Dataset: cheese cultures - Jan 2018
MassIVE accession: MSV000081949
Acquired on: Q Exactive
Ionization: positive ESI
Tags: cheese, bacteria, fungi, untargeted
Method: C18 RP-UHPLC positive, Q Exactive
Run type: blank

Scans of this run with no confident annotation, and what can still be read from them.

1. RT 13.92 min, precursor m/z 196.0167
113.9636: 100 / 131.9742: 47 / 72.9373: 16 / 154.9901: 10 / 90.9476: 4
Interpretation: Reads as inorganic or metal-containing ion. Estimated probability 0.80.

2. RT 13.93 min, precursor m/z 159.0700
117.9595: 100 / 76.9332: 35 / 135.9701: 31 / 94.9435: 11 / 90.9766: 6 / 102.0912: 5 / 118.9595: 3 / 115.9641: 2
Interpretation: Reads as inorganic or metal-containing ion. Estimated probability 0.80.

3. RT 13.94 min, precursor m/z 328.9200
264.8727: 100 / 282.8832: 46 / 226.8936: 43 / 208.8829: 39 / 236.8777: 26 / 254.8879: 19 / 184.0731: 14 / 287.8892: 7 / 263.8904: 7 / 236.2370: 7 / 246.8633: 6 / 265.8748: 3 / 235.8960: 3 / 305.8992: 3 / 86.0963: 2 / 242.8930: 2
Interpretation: Reads as inorganic or metal-containing ion. Estimated probability 0.80.

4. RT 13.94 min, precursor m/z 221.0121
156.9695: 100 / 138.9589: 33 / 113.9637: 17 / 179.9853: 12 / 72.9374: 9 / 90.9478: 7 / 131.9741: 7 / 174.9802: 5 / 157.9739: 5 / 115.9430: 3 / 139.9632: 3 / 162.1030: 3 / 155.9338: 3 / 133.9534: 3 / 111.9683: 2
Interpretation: Reads as inorganic or metal-containing ion. Estimated probability 0.80.

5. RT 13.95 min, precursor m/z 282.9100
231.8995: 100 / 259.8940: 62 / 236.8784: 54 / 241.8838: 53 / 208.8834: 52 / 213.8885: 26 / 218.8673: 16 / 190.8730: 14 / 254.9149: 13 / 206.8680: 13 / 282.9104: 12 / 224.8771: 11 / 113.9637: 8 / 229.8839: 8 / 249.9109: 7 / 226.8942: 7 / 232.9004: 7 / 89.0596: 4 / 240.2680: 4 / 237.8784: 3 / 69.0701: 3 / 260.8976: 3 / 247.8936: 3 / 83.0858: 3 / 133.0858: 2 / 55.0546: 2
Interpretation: Reads as inorganic or metal-containing ion. Estimated probability 0.80.

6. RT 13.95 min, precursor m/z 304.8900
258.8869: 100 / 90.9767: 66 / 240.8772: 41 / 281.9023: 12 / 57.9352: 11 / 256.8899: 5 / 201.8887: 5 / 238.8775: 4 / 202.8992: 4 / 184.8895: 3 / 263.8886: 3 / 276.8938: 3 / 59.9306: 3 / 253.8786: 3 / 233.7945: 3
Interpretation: Reads as inorganic or metal-containing ion. Estimated probability 0.80.

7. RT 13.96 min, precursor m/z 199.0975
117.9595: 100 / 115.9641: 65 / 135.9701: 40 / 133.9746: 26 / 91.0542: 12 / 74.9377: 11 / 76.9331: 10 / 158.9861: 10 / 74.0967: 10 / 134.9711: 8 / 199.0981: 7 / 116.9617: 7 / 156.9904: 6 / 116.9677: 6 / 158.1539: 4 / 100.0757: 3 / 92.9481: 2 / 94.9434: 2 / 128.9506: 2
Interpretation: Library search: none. No formula scored well. Fragments with one fitting formula: 91.0542 C7H7+.

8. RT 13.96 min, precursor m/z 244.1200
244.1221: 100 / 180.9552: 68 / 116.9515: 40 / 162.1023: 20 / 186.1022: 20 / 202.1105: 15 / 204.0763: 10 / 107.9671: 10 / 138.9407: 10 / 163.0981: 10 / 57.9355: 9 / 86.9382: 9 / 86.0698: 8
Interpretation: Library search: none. No formula scored well. Precursor loses C2H2O to 202.1105. Fragments with one fitting formula: 162.1023 C9H12N3+.

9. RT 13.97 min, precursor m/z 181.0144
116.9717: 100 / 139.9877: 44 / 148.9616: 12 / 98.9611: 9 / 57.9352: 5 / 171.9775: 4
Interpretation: Reads as inorganic or metal-containing ion. Estimated probability 0.80.

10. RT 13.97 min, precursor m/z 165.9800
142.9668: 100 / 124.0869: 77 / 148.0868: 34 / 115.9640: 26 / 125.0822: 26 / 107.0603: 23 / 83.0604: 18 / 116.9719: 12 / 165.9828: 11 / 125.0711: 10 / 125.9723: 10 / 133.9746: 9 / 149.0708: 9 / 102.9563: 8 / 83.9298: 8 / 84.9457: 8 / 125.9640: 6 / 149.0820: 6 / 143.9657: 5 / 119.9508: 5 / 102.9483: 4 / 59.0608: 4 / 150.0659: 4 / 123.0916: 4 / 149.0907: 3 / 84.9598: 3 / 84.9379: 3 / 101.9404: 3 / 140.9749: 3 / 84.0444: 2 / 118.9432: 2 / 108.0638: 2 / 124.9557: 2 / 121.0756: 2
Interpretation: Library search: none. No formula scored well.

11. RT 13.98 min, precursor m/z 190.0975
190.0973: 100 [C10H12N3O+ (precursor)] / 149.0827: 39 [C9H11NO+•] / 148.0869: 29 [C8H10N3+ loss of C2H2O] / 173.0818: 22 / 108.0554: 13 [C5H6N3+ loss of C5H6O] / 172.0863: 13 [C10H10N3+ loss of H2O] / 149.0710: 11 [C8H9N2O+ loss of C2H3N] / 150.0660: 9 [C7H8N3O+ loss of C3H4] / 149.0233: 7 / 132.0558: 7 [C7H6N3+ loss of C3H6O] / 107.0603: 7 [C6H7N2+ loss of C4H5NO] / 174.0663: 6 [C9H8N3O+ loss of CH4] / 162.1028: 6 [C9H12N3+ loss of CO] / 120.9491: 4 / 140.9512: 3 / 150.1032: 3 / 149.1071: 3 / 122.0715: 3 [C6H8N3+ loss of C4H4O] / 150.0770: 3 / 163.0984: 3 / 120.0806: 2 [C8H10N+ loss of C2H2N2O] / 133.0760: 2 [C8H9N2+ loss of C2H3NO] / 173.1066: 2 / 174.1031: 2 / 109.0762: 2 [C6H9N2+ loss of C4H3NO] / 121.0757: 2 [C7H9N2+ loss of C3H3NO] / 147.0912: 2 [C9H11N2+ loss of HNCO] / 98.9853: 2 / 121.9563: 2 / 67.9355: 2 / 162.8519: 2 / 123.9737: 2 / 81.0447: 1
Interpretation: Best ion formula, uncertain: C10H12N3O+. Estimated probability 0.59.

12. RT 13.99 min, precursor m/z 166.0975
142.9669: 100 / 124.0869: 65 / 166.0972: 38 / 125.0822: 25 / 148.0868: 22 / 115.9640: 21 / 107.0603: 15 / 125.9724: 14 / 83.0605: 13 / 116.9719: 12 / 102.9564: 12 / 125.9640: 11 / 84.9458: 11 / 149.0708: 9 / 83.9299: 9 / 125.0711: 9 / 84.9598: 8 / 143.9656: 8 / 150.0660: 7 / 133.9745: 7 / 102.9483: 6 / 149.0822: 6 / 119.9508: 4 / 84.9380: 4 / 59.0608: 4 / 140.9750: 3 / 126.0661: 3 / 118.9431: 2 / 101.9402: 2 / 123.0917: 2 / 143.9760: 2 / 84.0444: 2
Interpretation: Likely formula C8H11N3O ([M+H]+, ion C8H12N3O+).

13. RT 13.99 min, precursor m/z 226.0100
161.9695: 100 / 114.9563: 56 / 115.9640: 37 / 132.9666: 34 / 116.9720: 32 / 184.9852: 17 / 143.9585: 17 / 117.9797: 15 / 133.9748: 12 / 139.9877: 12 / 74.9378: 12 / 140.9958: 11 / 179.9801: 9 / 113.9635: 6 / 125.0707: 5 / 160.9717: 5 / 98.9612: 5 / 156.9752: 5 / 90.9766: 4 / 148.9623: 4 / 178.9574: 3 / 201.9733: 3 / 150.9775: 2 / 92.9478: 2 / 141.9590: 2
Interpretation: Reads as inorganic or metal-containing ion. Estimated probability 0.80.

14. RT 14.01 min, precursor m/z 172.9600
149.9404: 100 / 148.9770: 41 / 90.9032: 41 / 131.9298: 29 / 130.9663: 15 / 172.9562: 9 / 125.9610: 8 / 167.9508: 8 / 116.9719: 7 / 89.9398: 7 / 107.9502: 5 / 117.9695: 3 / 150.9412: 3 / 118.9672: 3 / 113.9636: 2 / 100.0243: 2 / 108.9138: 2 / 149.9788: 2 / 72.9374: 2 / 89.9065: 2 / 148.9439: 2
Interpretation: Reads as inorganic or metal-containing ion. Estimated probability 0.80.

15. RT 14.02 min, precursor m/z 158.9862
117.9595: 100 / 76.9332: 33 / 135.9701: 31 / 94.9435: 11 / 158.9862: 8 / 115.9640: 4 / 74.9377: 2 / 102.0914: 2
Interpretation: Reads as inorganic or metal-containing ion. Estimated probability 0.80.
